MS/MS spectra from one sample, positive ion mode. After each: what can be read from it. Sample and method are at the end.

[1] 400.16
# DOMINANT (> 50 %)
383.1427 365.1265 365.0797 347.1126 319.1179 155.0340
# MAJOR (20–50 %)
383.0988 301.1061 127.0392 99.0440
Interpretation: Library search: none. No confident formula. Fragments with one fitting formula: 155.0340 C7H7O4+, 127.0392 C6H7O3+, 99.0440 C5H7O2+. Retention time: 2.5 min.

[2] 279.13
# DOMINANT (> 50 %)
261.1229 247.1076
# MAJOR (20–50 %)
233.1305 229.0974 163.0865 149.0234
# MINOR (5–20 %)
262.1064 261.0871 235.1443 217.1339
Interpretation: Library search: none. No confident formula. Retention time: 2.6 min.

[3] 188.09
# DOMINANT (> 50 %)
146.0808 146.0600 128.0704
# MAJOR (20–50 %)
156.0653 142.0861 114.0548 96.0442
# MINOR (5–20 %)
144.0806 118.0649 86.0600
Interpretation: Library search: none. No confident formula. Fragments with one fitting formula: 156.0653 C7H10NO3+, 146.0808 C6H12NO3+, 142.0861 C7H12NO2+, 128.0704 C6H10NO2+, 114.0548 C5H8NO2+. Retention time: 2.6 min.

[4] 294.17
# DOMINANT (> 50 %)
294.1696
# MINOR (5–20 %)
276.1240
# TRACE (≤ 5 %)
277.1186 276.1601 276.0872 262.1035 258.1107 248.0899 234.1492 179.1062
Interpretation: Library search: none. No confident formula. Retention time: 2.6 min.

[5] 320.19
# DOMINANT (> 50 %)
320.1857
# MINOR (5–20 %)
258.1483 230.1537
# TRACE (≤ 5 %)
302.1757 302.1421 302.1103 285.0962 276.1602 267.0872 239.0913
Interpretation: Reads as calcium adduct ion (CaC17H30NO2+). (p = 0.53). Retention time: 2.6 min.

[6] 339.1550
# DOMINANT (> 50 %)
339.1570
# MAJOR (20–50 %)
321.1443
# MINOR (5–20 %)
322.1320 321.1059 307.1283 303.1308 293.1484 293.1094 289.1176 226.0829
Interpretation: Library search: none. No confident formula. Retention time: 2.6 min.

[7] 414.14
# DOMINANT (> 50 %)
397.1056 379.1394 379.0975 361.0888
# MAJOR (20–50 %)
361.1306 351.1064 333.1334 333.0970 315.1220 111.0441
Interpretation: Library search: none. No confident formula. Fragments with one fitting formula: 111.0441 C6H7O2+. Retention time: 2.7 min.

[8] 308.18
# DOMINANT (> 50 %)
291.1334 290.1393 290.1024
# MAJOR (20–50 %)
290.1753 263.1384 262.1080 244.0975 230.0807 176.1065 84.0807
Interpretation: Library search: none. No confident formula. Fragments with one fitting formula: 84.0807 C5H10N+. Commonly read as 84.0807 (lysine or pipecolate immonium), though other structures fit. Retention time: 2.7 min.
